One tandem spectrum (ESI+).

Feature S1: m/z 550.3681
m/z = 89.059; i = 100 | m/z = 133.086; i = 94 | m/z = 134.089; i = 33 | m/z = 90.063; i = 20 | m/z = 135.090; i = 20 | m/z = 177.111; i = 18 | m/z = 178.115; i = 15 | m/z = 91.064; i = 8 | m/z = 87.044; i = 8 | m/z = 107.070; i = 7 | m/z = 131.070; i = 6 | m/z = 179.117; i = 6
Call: Best ion formula, uncertain: C24H54NO12+. The selected precursor is its M+2 isotope peak. Confidence 0.52. RT = 3.9 min

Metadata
Source given for the study: environmental samples
Instrument: LTQ Orbitrap Elite
Setting: coastal air
Material: aerosol
Method: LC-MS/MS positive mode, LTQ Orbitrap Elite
Latitude and longitude as deposited: 32.87 N, 117.25 W
Dataset: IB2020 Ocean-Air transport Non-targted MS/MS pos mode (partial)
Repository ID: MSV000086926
